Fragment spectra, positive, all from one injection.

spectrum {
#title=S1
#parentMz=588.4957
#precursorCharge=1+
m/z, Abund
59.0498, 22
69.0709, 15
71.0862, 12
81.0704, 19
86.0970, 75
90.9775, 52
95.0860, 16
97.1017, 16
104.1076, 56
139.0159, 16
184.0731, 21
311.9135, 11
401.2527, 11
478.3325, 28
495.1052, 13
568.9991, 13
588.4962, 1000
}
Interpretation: Low-mass fragments fit 104.1076 C5H14NO+, 97.1017 C7H13+, 95.0860 C7H11+, 86.0970 C5H12N+, 81.0704 C6H9+, 71.0862 C5H11+, 59.0498 C3H7O+. Retention 57.2 min.

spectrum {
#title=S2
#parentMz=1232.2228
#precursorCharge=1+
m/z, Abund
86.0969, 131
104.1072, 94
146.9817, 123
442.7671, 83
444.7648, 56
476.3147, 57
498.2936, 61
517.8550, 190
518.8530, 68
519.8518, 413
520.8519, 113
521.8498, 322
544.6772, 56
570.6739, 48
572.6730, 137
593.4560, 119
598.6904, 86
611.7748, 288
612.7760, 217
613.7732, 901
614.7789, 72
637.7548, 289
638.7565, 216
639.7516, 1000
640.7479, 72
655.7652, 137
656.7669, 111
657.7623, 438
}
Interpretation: Low-mass fragments fit 104.1072 C5H14NO+, 86.0969 C5H12N+. Retention 57.3 min.

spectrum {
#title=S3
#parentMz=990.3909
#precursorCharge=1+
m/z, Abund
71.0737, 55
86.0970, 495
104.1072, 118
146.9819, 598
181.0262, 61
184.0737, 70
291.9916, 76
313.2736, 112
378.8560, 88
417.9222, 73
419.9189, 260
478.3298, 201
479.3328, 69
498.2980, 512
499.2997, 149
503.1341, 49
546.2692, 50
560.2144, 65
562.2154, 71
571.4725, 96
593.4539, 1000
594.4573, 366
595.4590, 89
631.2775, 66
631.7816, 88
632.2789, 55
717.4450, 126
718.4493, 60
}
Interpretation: Low-mass fragments fit 104.1072 C5H14NO+, 86.0970 C5H12N+. Retention 57.4 min.

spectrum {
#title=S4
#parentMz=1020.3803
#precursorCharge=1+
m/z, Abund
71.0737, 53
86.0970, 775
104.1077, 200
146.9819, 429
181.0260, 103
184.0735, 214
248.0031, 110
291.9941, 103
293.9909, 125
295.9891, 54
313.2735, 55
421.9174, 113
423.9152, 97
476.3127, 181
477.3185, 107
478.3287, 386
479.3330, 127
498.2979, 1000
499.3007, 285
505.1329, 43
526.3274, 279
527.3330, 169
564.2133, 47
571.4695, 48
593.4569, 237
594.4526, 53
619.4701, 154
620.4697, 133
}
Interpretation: Low-mass fragments fit 104.1077 C5H14NO+, 86.0970 C5H12N+. Retention 57.5 min.

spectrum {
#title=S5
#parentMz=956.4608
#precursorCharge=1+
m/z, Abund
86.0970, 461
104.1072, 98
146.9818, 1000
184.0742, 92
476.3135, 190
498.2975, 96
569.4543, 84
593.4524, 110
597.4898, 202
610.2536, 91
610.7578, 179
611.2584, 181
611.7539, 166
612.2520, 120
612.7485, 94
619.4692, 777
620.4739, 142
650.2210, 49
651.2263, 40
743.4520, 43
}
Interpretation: Low-mass fragments fit 104.1072 C5H14NO+, 86.0970 C5H12N+. Retention 57.5 min.

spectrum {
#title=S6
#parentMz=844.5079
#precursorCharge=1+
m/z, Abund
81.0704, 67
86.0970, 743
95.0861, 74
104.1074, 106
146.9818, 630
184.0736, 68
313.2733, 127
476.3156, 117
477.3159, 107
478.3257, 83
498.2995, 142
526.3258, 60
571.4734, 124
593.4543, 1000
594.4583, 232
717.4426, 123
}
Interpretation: Low-mass fragments fit 104.1074 C5H14NO+, 95.0861 C7H11+, 86.0970 C5H12N+, 81.0704 C6H9+. Retention 57.6 min.

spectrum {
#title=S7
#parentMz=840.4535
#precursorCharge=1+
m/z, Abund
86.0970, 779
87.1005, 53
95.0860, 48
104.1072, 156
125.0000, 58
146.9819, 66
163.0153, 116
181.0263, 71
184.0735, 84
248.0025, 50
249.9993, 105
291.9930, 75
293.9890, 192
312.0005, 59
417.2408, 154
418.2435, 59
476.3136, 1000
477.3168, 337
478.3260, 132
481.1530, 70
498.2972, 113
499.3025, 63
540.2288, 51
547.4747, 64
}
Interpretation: Low-mass fragments fit 104.1072 C5H14NO+, 86.0970 C5H12N+. Retention 57.7 min.

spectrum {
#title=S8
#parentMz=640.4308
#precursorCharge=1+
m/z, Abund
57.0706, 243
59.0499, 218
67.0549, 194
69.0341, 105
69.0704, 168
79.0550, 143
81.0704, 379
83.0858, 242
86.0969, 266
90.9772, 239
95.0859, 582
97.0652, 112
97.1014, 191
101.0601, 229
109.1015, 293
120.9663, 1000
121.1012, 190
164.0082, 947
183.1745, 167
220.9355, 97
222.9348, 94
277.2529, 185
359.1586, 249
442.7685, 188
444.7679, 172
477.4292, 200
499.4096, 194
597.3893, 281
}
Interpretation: The ion is C33H64NNaO7P+. Retention 57.8 min.
Peaks: 57.0706 = C4H9+; 59.0499 = C3H7O+; 67.0549 = C5H7+; 69.0341 = C4H5O+; 69.0704 = C5H9+; 79.0550 = C6H7+; 81.0704 = C6H9+; 83.0858 = C6H11+; 86.0969 = C5H12N+; 95.0859 = C7H11+; 97.0652 = C6H9O+; 97.1014 = C7H13+; 101.0601 = C5H9O2+; 109.1015 = C8H13+; 121.1012 = C9H13+; 164.0082 = C2H8NNaO4P+; 183.1745 = C12H23O+; 277.2529 = C19H33O+; 477.4292 = C29H58NaO3+; 597.3893 = C31H59NaO7P+ (C2H5N lost)

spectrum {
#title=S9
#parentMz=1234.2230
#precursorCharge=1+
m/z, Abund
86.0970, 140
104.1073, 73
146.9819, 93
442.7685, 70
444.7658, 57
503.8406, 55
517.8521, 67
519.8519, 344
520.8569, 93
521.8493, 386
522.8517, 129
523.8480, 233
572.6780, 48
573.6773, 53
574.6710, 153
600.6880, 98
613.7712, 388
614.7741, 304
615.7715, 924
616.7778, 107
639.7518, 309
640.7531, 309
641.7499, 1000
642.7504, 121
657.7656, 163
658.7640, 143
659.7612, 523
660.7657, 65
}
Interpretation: Low-mass fragments fit 104.1073 C5H14NO+, 86.0970 C5H12N+. Retention 57.8 min.

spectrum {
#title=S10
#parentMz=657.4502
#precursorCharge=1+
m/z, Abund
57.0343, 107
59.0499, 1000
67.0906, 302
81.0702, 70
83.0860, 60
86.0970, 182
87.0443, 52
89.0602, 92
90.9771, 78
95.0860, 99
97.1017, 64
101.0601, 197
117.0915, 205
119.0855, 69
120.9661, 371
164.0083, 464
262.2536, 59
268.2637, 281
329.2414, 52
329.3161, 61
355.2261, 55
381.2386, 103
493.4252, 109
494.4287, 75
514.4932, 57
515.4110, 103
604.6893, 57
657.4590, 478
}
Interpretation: Low-mass fragments fit 119.0855 C9H11+, 117.0915 C6H13O2+, 101.0601 C5H9O2+, 97.1017 C7H13+, 95.0860 C7H11+, 89.0602 C4H9O2+, 87.0443 C4H7O2+, 86.0970 C5H12N+, 83.0860 C6H11+, 81.0702 C6H9+. Retention 58.2 min.

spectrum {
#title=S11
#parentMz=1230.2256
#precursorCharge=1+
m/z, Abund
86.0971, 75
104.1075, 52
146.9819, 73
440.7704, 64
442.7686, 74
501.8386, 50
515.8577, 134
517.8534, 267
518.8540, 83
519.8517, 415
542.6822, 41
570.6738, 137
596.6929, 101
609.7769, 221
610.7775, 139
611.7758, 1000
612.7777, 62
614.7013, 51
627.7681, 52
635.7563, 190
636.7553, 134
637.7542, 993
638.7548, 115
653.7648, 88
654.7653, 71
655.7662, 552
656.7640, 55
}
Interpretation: Low-mass fragments fit 104.1075 C5H14NO+, 86.0971 C5H12N+. Retention 58.3 min.

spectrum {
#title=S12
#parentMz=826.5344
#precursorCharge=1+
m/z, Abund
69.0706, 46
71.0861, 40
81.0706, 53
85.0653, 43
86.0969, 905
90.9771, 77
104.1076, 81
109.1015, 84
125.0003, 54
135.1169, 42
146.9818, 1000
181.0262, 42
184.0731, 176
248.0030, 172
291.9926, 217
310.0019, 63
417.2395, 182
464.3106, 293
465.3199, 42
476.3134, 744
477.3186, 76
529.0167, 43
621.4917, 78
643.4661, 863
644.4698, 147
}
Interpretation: Low-mass fragments fit 109.1015 C8H13+, 104.1076 C5H14NO+, 86.0969 C5H12N+, 81.0706 C6H9+. Retention 58.5 min.

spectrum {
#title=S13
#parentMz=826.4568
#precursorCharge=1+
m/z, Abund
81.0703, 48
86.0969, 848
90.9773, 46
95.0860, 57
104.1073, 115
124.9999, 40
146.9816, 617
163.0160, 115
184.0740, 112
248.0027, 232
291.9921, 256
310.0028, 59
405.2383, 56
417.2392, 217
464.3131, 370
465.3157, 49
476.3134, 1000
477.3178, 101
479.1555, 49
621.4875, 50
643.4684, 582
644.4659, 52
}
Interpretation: Ion formula probably C42H68NO15+. The call may need more than this one scan. Retention 58.8 min.
Peaks: 81.0703 = C6H9+; 95.0860 = C7H11+; 184.0740 = C9H12O4+•; 464.3131 = C27H44O6+•; 476.3134 = C28H44O6+•; 479.1555 = C23H27O11+

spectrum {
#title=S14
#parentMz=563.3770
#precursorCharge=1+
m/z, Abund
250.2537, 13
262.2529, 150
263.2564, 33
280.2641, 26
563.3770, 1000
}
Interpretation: The ion is C27H56NaO10+. This ion alone may not settle the call. Retention 58.8 min.

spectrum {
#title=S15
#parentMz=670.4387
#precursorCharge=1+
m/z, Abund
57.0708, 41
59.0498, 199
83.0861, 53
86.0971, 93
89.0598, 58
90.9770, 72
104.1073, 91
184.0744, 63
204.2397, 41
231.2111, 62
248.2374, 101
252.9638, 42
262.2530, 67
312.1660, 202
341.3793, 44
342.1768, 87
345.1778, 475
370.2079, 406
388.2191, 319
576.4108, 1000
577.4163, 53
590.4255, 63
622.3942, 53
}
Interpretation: Low-mass fragments fit 104.1073 C5H14NO+, 89.0598 C4H9O2+, 86.0971 C5H12N+, 83.0861 C6H11+, 59.0498 C3H7O+. Retention 58.9 min.

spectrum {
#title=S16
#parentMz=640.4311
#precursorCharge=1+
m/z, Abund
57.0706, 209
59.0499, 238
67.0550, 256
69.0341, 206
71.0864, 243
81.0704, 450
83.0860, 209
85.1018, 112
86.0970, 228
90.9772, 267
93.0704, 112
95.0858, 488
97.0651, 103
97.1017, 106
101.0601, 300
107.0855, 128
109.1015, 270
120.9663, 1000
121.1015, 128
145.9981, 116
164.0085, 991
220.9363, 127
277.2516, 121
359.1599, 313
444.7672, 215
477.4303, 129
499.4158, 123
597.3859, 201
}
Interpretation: The ion is C33H64NNaO7P+. Retention 59.2 min.
Peaks: 57.0706 = C4H9+; 59.0499 = C3H7O+; 67.0550 = C5H7+; 69.0341 = C4H5O+; 71.0864 = C5H11+; 81.0704 = C6H9+; 83.0860 = C6H11+; 85.1018 = C6H13+; 86.0970 = C5H12N+; 93.0704 = C7H9+; 95.0858 = C7H11+; 97.0651 = C6H9O+; 97.1017 = C7H13+; 101.0601 = C5H9O2+; 107.0855 = C8H11+; 109.1015 = C8H13+; 121.1015 = C9H13+; 145.9981 = C2H6NNaO3P+; 164.0085 = C2H8NNaO4P+; 277.2516 = C17H34NaO+; 359.1599 = C15H29NaO6P+

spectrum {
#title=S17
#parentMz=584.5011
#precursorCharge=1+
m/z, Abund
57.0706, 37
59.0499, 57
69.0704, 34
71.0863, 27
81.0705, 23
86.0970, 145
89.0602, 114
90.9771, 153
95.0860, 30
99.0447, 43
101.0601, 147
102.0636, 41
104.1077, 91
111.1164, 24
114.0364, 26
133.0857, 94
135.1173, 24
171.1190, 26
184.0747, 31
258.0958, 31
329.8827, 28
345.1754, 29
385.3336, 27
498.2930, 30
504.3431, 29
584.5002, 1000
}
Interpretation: Low-mass fragments fit 135.1173 C10H15+, 104.1077 C5H14NO+, 101.0601 C5H9O2+, 99.0447 C5H7O2+, 95.0860 C7H11+, 89.0602 C4H9O2+, 86.0970 C5H12N+, 81.0705 C6H9+, 71.0863 C5H11+, 69.0704 C5H9+. Retention 59.5 min.

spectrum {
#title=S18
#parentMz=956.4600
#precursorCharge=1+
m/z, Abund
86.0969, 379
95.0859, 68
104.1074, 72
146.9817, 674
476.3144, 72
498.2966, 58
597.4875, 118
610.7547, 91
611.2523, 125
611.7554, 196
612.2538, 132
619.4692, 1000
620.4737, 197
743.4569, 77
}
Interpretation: Low-mass fragments fit 104.1074 C5H14NO+, 95.0859 C7H11+, 86.0969 C5H12N+. Retention 59.6 min.

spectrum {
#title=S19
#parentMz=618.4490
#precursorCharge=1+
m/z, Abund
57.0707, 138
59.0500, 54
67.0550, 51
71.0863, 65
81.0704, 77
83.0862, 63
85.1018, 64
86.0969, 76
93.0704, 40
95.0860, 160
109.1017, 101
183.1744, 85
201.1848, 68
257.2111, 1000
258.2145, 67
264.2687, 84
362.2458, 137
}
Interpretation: Tentatively the lipid PE O-28:2 (C33H64NO7P, [M+H]+). Retention 59.7 min.
Peaks: 57.0707 = C4H9+; 59.0500 = C3H7O+; 67.0550 = C5H7+; 71.0863 = C5H11+; 81.0704 = C6H9+; 83.0862 = C6H11+; 85.1018 = C6H13+; 86.0969 = C5H12N+; 93.0704 = C7H9+; 95.0860 = C7H11+; 109.1017 = C8H13+; 183.1744 = C12H23O+; 201.1848 = C12H25O2+; 257.2111 = C15H29O3+; 264.2687 = C18H34N+; 362.2458 = C18H37NO4P+

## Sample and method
Organism: Vulcanidas insolatus
Instrument: Q Exactive
Study design: Gill tissue from different Bathymodiolus mussel species was extracted to profile lipids and secondary metabolites by LC-MS/MS. The design compares species, with several individuals per species.
Preparation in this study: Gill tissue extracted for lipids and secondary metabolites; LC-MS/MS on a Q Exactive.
Material: gill tissue
Dataset: Bathymodiolus comp
Accession: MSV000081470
